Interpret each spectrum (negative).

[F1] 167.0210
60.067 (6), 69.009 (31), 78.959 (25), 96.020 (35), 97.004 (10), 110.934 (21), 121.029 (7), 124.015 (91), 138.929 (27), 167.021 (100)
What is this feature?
Mass differences fit HNCO to 124.015. [M-H]- of C5H4N4O3, probably Uric acid, O=c1[nH]c(=O)c2[nH]c(O)nc2[nH]1. Class: Imidazopyrimidines. Confidence 0.84. tR 1.7 min. Collision energy 35.
Candidates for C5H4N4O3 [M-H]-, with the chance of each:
  Uric acid, O=c1[nH]c(=O)c2[nH]c(O)nc2[nH]1, p=84%
  2,4-dihydro-1H-pyrazolo[4,3-d]pyrimidine-3,5,7-trione, O=c1[nH]c(=O)c2[nH][nH]c(=O)c2[nH]1, p=3%
  none of these, p=13%

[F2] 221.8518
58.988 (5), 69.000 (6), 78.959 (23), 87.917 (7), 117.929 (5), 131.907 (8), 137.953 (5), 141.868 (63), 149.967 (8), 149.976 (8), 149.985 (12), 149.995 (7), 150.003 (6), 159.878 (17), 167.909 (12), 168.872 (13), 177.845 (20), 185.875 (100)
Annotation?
Likely inorganic or metal-containing ion. Confidence 0.80. tR 1.6 min. Collision energy 35.

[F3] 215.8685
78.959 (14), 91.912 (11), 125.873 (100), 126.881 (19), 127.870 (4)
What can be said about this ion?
Likely inorganic or metal-containing ion. Confidence 0.80. tR 1.7 min. Collision energy 35.

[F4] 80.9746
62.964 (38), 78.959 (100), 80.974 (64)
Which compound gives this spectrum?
Mass differences fit H2O to 62.964. Ion formula H2O3P-; adduct and structure open. Possibly formed in the source. tR 1.6 min. Collision energy 35.

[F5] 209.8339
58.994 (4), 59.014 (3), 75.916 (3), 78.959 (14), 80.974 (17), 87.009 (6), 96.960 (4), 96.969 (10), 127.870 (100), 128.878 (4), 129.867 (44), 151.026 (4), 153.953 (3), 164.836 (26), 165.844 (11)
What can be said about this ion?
Likely inorganic or metal-containing ion. Confidence 0.80. tR 1.6 min. Collision energy 35.

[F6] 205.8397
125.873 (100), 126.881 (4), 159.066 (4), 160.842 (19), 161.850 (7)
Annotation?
Likely inorganic or metal-containing ion. Confidence 0.80. tR 1.6 min. Collision energy 35.

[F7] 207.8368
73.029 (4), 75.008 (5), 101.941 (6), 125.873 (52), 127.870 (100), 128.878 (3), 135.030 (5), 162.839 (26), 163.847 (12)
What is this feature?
Likely inorganic or metal-containing ion. Confidence 0.80. tR 1.7 min. Collision energy 35.

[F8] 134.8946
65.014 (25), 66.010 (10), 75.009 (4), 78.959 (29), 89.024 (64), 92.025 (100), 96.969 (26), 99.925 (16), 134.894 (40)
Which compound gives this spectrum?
Unknown. The spectrum may be mixed. tR 1.7 min. Collision energy 35.

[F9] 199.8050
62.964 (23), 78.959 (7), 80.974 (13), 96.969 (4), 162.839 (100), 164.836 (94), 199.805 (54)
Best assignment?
Likely inorganic or metal-containing ion. Confidence 0.80. tR 1.6 min. Collision energy 35.

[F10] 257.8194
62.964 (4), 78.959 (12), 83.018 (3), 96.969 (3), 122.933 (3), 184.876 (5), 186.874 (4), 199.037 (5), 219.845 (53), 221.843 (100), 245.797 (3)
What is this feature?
Likely inorganic or metal-containing ion. Confidence 0.80. tR 1.7 min. Collision energy 35.

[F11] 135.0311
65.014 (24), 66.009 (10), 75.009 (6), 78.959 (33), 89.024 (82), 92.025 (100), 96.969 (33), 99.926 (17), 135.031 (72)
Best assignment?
Mass differences fit HNCO to 92.025. Ion formula C5H3N4O-; adduct and structure open. tR 1.6 min. Collision energy 35.

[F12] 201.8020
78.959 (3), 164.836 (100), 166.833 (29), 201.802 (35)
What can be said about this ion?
Likely inorganic or metal-containing ion. Confidence 0.80. tR 1.6 min. Collision energy 35.

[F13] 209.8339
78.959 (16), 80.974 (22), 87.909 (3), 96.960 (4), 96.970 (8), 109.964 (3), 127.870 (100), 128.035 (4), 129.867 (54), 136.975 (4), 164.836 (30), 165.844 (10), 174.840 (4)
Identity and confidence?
Likely inorganic or metal-containing ion. Confidence 0.80. tR 1.7 min. Collision energy 35.

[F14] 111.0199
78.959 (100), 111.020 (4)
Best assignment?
Likely inorganic or metal-containing ion. Confidence 0.80. The spectrum may be mixed. tR 1.7 min. Collision energy 35.

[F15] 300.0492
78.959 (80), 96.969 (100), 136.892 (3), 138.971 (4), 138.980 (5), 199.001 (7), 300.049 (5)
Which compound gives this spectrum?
Mass differences fit C8H13NO5 to 96.969. [M-H]- of C8H16NO9P; best candidate, uncertain: N-Acetyl-D-Glucosamine 6-Phosphate, CC(=O)NC1C(O)OC(COP(=O)(O)O)C(O)C1O. Class: Organooxygen compounds. Confidence 0.61. tR 1.7 min. Collision energy 35.
Candidates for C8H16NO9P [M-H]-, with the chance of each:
  N-Acetyl-D-Glucosamine 6-Phosphate, CC(=O)NC1C(O)OC(COP(=O)(O)O)C(O)C1O, p=61%
  CC(=O)NC(C=O)C(O)C(O)C(O)COP(=O)(O)O, p=7%
  none of these, p=32%

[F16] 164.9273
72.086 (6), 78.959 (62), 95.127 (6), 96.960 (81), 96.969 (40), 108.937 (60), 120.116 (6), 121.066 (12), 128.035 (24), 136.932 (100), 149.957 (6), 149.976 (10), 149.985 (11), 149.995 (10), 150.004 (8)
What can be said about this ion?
Likely inorganic or metal-containing ion. Confidence 0.80. The spectrum may be mixed. tR 1.6 min. Collision energy 35.

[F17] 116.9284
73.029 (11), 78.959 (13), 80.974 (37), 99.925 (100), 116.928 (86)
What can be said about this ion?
Likely inorganic or metal-containing ion. Confidence 0.80. tR 1.6 min. Collision energy 35.

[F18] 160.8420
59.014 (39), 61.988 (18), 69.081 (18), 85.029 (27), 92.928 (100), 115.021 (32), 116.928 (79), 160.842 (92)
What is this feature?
Likely inorganic or metal-containing ion. A better scan would help confirm this. Confidence 0.78. tR 1.7 min. Collision energy 35.

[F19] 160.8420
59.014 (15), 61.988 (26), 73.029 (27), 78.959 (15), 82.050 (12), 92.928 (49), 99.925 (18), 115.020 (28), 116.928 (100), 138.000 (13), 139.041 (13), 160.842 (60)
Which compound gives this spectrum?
No annotation. tR 1.6 min. Collision energy 35.

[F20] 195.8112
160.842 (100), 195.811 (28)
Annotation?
Likely inorganic or metal-containing ion. Confidence 0.80. tR 1.6 min. Collision energy 35.

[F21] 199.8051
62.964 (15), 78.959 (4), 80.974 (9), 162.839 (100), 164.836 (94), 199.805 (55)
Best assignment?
Likely inorganic or metal-containing ion. Confidence 0.80. tR 1.7 min. Collision energy 35.

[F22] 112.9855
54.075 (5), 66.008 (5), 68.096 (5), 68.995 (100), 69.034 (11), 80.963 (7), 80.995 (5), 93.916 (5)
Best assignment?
Mass differences fit CO2 to 68.995. [M-H]- of C2HF3O2, probably Trifluoroacetic acid, O=C(O)C(F)(F)F. Class: Carboxylic acids and derivatives. Confidence 0.79. tR 1.7 min. Collision energy 35.
Candidates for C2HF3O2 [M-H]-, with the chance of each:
  Trifluoroacetic acid, O=C(O)C(F)(F)F, p=79%
  none of these, p=21%

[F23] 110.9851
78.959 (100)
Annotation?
Mass differences fit CH4O to 78.959. [M-H]- of CH5O4P, probably Methyl dihydrogen phosphate, COP(=O)(O)O. A better scan would help confirm this. Confidence 0.77. tR 1.7 min. Collision energy 35.
Candidates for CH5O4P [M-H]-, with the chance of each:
  Methyl dihydrogen phosphate, COP(=O)(O)O, p=77%
  none of these, p=23%

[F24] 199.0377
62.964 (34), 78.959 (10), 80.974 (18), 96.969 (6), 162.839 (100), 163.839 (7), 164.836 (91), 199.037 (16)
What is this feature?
C5H12O6P-; most likely C5H13O6P as [M-H]-. No structure assigned. Much of the strong signal is not assigned to this ion. tR 1.6 min. Collision energy 35.

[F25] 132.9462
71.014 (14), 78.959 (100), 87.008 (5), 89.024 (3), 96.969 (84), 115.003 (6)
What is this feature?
Likely inorganic or metal-containing ion. Confidence 0.80. The spectrum may be mixed. tR 1.6 min. Collision energy 35.

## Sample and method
Sample origin: Homo sapiens
Instrument: Thermo Fusion Tribrid Orbitrap
Clinical group: ulcerative colitis
Treatment: before FMT-AID
Material: colon biopsy
Sample: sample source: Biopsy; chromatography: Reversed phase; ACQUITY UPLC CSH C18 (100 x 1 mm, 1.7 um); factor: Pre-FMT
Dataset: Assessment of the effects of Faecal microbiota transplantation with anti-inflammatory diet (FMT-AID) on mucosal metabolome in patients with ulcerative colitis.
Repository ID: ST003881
